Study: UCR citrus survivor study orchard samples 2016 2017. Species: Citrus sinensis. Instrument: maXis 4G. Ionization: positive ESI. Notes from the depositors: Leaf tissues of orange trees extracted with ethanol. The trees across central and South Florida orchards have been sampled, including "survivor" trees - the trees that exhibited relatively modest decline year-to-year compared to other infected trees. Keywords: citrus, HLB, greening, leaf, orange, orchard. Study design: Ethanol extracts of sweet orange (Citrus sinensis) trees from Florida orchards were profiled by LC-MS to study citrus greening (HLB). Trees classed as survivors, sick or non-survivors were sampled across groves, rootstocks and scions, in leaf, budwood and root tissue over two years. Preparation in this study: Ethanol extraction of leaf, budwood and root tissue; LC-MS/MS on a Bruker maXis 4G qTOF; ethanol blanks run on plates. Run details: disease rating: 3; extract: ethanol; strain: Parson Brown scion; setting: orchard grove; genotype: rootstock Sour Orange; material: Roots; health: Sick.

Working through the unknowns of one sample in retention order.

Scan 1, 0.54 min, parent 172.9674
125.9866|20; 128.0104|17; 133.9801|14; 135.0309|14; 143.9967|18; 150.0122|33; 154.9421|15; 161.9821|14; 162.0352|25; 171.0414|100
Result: Unknown.

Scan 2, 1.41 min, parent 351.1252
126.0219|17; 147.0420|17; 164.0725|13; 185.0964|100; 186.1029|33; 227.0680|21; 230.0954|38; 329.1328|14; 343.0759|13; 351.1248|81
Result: Tentative composition C14H23O10+. A better scan would help confirm this.

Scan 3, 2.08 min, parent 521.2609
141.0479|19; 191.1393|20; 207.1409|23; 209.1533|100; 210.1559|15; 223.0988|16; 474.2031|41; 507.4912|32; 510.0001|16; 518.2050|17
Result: Tentative composition C24H41O12+. A better scan would help confirm this. Some main peaks are unassigned, so the spectrum may be mixed.

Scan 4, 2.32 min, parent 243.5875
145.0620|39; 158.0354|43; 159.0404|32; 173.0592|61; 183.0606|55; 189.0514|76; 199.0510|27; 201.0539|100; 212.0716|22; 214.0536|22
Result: Unassigned.

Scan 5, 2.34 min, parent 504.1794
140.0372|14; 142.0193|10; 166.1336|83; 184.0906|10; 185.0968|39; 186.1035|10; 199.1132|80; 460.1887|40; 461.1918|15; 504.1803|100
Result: Precursor loses CO2 to 460.1887. Formula candidates: C24H30N3O7S+ (85% of fragment height).

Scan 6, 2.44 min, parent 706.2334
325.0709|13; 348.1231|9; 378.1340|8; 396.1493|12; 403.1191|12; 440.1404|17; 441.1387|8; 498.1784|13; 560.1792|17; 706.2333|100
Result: Precursor loses C6H10O4 to 560.1792. Formula candidates: C33H40NO16+ (88% of fragment height).

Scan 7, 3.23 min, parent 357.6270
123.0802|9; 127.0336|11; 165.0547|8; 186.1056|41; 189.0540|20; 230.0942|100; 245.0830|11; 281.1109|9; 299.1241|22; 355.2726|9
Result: No annotation.

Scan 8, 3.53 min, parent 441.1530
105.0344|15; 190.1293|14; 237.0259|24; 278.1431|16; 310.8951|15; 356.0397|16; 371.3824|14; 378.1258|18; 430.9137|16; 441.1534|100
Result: Tentative composition C22H26NaO8+. Another ion of the same compound would help confirm this. Some main peaks are unassigned, so the spectrum may be mixed.

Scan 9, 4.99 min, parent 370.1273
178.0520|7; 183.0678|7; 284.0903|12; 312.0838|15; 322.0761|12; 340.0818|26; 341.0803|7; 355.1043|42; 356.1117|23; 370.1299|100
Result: Tentative composition C20H20NO6+. (p = 0.58).
Fragment ions: 284.0903 C16H14NO4+ loss of C4H6O2; 312.0838 C17H14NO5+ loss of C3H6O; 340.0818 C18H14NO6+ loss of C2H6; 356.1117 C19H18NO6+ loss of CH2; 370.1299 C20H20NO6+ precursor

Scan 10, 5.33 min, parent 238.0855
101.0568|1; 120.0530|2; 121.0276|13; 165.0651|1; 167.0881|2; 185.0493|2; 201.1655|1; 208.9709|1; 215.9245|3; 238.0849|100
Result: Tentative composition C15H12NO2+. A better scan would help confirm this. (p = 0.80).
Fragment ions: 121.0276 C7H5O2+; 238.0849 C15H12NO2+ precursor

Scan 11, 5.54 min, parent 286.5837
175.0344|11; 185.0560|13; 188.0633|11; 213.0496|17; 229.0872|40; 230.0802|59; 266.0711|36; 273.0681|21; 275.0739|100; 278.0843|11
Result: Not annotated.

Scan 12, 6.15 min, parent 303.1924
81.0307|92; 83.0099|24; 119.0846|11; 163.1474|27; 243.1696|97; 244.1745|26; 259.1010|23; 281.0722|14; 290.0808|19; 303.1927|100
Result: C17H28NaO3+; most likely C17H28O3 as [M+Na]+. No structure assigned. (p = 0.81).
Fragment ions: 81.0307 C3H6NaO+; 83.0099 C2H4NaO2+; 119.0846 C9H11+; 163.1474 C12H19+; 243.1696 C15H24NaO+ loss of C2H4O2; 303.1927 C17H28NaO3+ precursor

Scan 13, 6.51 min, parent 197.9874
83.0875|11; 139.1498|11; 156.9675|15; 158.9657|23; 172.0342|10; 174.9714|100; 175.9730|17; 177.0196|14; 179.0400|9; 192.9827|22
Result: Reads as inorganic or metal-containing ion. A better scan would help confirm this. (p = 0.73)

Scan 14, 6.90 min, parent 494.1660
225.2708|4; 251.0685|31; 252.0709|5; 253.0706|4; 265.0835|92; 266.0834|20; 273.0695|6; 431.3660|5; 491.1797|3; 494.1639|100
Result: C29H26NaO6+; most likely C29H26O6 as [M+Na]+. No structure assigned. The selected precursor is its M+1 isotope peak. (p = 0.76)

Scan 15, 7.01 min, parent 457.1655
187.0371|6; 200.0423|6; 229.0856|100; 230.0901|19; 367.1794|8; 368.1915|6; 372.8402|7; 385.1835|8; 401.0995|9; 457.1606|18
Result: Possibly a dimer of the ion at 229.0856.

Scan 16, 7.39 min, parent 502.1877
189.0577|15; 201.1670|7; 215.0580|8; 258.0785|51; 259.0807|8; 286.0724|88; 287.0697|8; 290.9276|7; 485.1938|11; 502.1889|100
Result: Formula candidates: C24H33NNaO7S+ (61% of fragment height).

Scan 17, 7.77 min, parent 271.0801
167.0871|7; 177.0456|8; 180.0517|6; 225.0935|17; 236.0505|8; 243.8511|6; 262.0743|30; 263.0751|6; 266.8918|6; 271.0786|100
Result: Not annotated.

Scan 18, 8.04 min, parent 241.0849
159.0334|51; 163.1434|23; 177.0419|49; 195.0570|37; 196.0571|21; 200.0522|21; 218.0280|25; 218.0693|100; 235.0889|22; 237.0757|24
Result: No confident match or formula.

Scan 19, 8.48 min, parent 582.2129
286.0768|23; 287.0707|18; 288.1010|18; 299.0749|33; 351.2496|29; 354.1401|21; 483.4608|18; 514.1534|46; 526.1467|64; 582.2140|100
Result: Precursor loses C4H8 to 526.1467, C5H8 to 514.1534. Formula candidates: C34H32NO8+ (77% of fragment height).

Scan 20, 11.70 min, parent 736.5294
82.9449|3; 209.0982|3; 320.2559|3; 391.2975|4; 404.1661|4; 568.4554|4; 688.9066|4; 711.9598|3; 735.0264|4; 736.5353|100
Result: Tentative composition C40H75NNaO9+. A better scan would help confirm this.

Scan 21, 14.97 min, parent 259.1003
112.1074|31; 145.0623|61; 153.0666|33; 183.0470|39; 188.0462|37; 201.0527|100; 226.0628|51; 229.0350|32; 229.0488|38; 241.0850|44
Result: Unassigned.

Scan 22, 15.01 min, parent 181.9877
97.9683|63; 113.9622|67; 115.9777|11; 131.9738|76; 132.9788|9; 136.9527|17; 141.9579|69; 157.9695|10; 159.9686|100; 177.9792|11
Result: Reads as inorganic or metal-containing ion. A better scan would help confirm this. (p = 0.74)
